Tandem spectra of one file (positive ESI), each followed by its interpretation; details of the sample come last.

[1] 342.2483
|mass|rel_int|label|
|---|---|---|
|87.045|78|C4H7O2+|
|89.060|647|C4H9O2+|
|90.064|32||
|103.039|164|C4H7O3+|
|103.076|1000|C5H11O2+|
|104.079|66||
|117.056|41||
|123.092|82||
|133.086|649||
|134.091|38||
|147.101|351|C7H15O3+|
|148.107|35||
|149.073|44||
|151.088|39||
|177.112|171|C8H17O4+|
|191.094|35||
|191.130|37||
|209.142|56||
|253.169|47||
|297.190|976|C13H29O7+ loss of C2H7N|
|298.194|181||
|299.156|38||
|307.143|50||
|342.248|446|precursor|
Result: Best ion formula, uncertain: C15H36NO7+. This scan alone may not settle the call. It comes off at 2.0 min.

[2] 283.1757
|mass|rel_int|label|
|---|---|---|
|84.961|36||
|89.060|1000|C4H9O2+|
|100.077|47||
|103.077|47|C5H11O2+|
|133.086|508||
|149.073|460||
|152.057|39||
|161.861|34||
|168.967|60||
|177.114|42||
|193.100|135||
|214.058|407||
|238.122|35||
|239.152|50||
|257.101|279||
|283.172|36||
Result: [M+H]+ of C12H26O7; best candidate, uncertain: Hexaethylene glycol, OCCOCCOCCOCCOCCOCCO. It comes off at 2.0 min.
Candidates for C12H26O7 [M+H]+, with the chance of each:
  Hexaethylene glycol, OCCOCCOCCOCCOCCOCCO: 62%
  other: 38%

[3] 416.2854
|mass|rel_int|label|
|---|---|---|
|87.045|78|C4H7O2+|
|89.060|234|C4H9O2+|
|103.040|96|C4H7O3+|
|103.077|32||
|123.117|139|C9H15+|
|133.088|146||
|140.068|1000||
|155.070|156||
|159.068|82||
|173.081|111|C8H13O4+|
|202.107|115|C9H16NO4+|
|216.123|431|C10H18NO4+|
|217.110|71||
|217.130|73||
Result: Best ion formula, uncertain: C18H42NO9+. This scan alone may not settle the call. It comes off at 2.1 min.

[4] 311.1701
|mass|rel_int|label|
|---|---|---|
|83.086|167|C6H11+|
|87.045|162|C4H7O2+|
|89.060|1000|C4H9O2+|
|90.064|67||
|99.045|37||
|103.041|130|C4H7O3+|
|103.076|238|C5H11O2+|
|117.056|95|C5H9O3+|
|123.093|128||
|133.086|538||
|147.103|65||
|149.071|117||
|167.081|794||
|177.115|95||
|195.125|31||
|205.110|32||
|237.127|103||
|249.163|77||
|283.180|114||
Result: Best ion formula, uncertain: C13H27O8+. It comes off at 2.0 min.

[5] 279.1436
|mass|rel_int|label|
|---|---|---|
|83.050|72|C5H7O+|
|88.076|87||
|89.061|87|C4H9O2+|
|90.093|32||
|101.060|77|C5H9O2+|
|107.071|91|C4H11O3+|
|111.044|269|C6H7O2+|
|125.109|46||
|129.055|124|C6H9O3+|
|149.023|87|C8H5O3+|
|149.071|48||
|155.070|685||
|156.074|78||
|173.081|1000|C8H13O4+|
|174.087|112||
|193.100|60||
|199.099|33||
|217.107|312|C10H17O5+ loss of C2H6O2|
|218.111|47||
|219.076|199||
|237.087|80||
|261.133|381|C12H21O6+ loss of H2O|
|262.136|53||
Result: [M+H]+ of C12H22O7; a weak lead is O=C(CCCCC(=O)OCCOCCO)OCCO or something close to it. Likely class: Fatty Acyls. It comes off at 2.1 min.
Candidates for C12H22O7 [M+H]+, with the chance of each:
  O=C(CCCCC(=O)OCCOCCO)OCCO: 27%
  6-[2-[2-(2-hydroxyethoxy)ethoxy]ethoxy]-6-oxohexanoic acid, O=C(O)CCCCC(=O)OCCOCCOCCO: 3%
  other: 70%

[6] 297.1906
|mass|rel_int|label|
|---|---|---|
|89.060|793|C4H9O2+|
|90.063|38||
|103.076|1000|C5H11O2+|
|104.079|66||
|107.071|36||
|133.086|363||
|147.101|168|C7H15O3+|
|149.071|94||
|177.112|55|C8H17O4+|
|192.077|48||
|297.191|38|precursor|
Result: [M+H]+ of C13H28O7; a weak lead is hexaethylene glycol monomethyl ether, COCCOCCOCCOCCOCCOCCO or something close to it. It comes off at 2.1 min.
Candidates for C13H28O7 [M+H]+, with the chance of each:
  hexaethylene glycol monomethyl ether, COCCOCCOCCOCCOCCOCCO: 45%
  other: 55%

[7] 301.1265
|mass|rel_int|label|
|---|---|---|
|143.096|7||
|214.059|170|C9H9N3NaO2+ loss of C4H9NO|
|215.062|20||
|301.126|1000|precursor|
Result: Ion C13H18N4NaO3+, likely [M+Na]+ of C13H18N4O3; structure open. This ion alone may not settle the call. It comes off at 2.1 min.

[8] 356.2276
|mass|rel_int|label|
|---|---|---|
|87.045|180|C4H7O2+|
|89.060|1000|C4H9O2+|
|99.045|46|C5H7O2+|
|101.061|433||
|103.040|200|C4H7O3+|
|103.076|786|C5H11O2+|
|107.071|37||
|117.056|131||
|122.085|41||
|123.093|234||
|133.086|723||
|145.087|50|C7H13O3+|
|147.102|254|C7H15O3+|
|149.071|224||
|166.100|123|C10H14O2+•|
|167.118|521||
|177.112|259|C8H17O4+|
|183.042|37||
|189.096|48||
|193.100|147||
|205.110|34||
|283.175|364|C12H27O7+ loss of C3H7NO|
|284.182|48||
|297.190|443|C13H29O7+ loss of C2H5NO|
|311.171|209|C13H27O8+ loss of C2H7N|
|356.229|304|precursor|
Result: Best ion formula, uncertain: C15H34NO8+. The call may need more than this one scan. It comes off at 2.1 min.

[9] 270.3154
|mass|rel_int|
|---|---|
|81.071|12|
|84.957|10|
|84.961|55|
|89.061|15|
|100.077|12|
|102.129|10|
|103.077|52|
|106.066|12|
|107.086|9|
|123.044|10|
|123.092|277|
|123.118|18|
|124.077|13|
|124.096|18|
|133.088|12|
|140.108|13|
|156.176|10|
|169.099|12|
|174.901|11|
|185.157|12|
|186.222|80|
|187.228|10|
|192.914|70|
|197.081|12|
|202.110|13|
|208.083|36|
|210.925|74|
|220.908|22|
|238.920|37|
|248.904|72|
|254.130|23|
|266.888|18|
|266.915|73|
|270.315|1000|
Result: Best ion formula, uncertain: C18H40N+. This scan alone may not settle the call. It comes off at 2.1 min.

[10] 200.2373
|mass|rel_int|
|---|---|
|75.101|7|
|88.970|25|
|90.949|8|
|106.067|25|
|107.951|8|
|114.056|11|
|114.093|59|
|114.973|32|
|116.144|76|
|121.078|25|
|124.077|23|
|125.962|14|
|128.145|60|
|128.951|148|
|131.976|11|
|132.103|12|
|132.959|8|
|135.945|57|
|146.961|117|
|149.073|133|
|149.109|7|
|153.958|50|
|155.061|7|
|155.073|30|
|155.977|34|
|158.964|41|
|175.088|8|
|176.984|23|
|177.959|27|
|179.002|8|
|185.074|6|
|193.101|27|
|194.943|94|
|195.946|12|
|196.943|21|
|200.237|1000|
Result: Best ion formula, uncertain: C13H30N+. This scan alone may not settle the call. It comes off at 2.2 min.

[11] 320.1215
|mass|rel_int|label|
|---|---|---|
|87.045|7|C4H7O2+|
|114.093|6||
|128.072|16||
|129.054|14|C6H9O3+|
|188.082|23|C10H10N3O+|
|205.134|28|C12H17N2O+|
|214.058|29|C9H9N3NaO2+|
|232.069|27|C9H11N3NaO3+ loss of C4H8O2|
|247.148|15||
|277.119|5||
|303.095|56|C13H16N2NaO5+ loss of NH3|
|304.103|12|C13H17N2NaO5+•|
|320.121|1000|precursor|
Result: Best ion formula, uncertain: C13H19N3NaO5+. It comes off at 2.2 min.

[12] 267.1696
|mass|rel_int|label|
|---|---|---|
|83.086|309|C6H11+|
|106.065|45|C7H8N+|
|123.092|38||
|124.077|44|C7H10NO+|
|149.071|403|C8H9N2O+|
|150.074|46||
|167.081|1000|C8H11N2O2+|
|168.085|99||
|169.098|37||
|193.097|34||
|244.886|40||
Result: Best ion formula, uncertain: C14H23N2O3+. It comes off at 2.0 min.

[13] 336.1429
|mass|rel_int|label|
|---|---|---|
|88.077|16|C4H10NO+|
|145.076|22|C9H9N2+|
|188.082|14|C10H10N3O+|
|206.095|7|C13H13NNa+|
|214.059|127|C9H9N3NaO2+|
|215.065|10||
|293.139|7|C15H18N4NaO+ loss of HNCO|
|293.167|6||
|319.116|45|C16H16N4NaO2+ loss of NH3|
|320.122|5||
|336.143|1000|precursor|
Result: Ion C16H19N5NaO2+, likely [M+Na]+ of C16H19N5O2; structure open. It comes off at 2.2 min.

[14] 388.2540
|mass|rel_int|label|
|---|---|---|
|83.050|72|C5H7O+|
|87.046|31||
|89.060|1000|C4H9O2+|
|90.064|49||
|101.061|37||
|111.044|142|C6H7O2+|
|127.076|56|C7H11O2+|
|129.055|65|C6H9O3+|
|133.086|702||
|134.089|62||
|155.070|990||
|156.074|52||
|173.081|334|C8H13O4+|
|177.112|203|C8H17O4+|
|217.107|195||
|261.137|38||
|283.179|39||
|327.206|38||
|345.162|52||
|371.227|286|C16H35O9+ loss of NH3|
|372.230|67||
Result: [M+NH4]+ of C16H34O9; best candidate, uncertain: Octaethylene glycol, OCCOCCOCCOCCOCCOCCOCCOCCO. Likely class: Organooxygen compounds. It comes off at 2.0 min.
Candidates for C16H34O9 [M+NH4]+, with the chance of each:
  Octaethylene glycol, OCCOCCOCCOCCOCCOCCOCCOCCO: 54%
  other: 46%

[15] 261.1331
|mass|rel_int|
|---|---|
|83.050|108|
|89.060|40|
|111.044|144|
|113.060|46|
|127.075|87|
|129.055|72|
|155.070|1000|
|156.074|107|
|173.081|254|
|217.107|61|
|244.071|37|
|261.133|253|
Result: Probably not a sample metabolite as such: magnesium adduct ion, MgC12H19N3O2+. It comes off at 2.2 min.

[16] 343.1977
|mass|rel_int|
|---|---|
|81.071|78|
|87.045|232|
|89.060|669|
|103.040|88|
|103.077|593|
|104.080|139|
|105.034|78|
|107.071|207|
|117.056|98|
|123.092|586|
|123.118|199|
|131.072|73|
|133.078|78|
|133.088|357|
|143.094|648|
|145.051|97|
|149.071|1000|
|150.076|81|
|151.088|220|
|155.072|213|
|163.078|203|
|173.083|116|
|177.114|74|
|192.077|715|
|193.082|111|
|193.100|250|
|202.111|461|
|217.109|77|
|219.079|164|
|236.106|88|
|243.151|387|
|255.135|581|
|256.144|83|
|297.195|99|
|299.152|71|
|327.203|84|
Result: Low-mass fragments fit 123.092 C7H11N2+, 103.077 C5H11O2+, 89.060 C4H9O2+, 87.045 C4H7O2+, 81.071 C6H9+. Possible markers: 89.060 (polyethylene glycol unit). No formula scored well. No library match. It comes off at 2.2 min.

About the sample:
Organism or sample type: Homo sapiens
Acquired on: Q Exactive
Preparation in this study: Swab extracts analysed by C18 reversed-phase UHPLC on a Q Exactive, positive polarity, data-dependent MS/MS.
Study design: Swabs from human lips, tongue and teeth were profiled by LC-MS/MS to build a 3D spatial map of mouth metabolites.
Material: mouth swab
Method: C18 RP-UHPLC, Q Exactive, positive mode
Title: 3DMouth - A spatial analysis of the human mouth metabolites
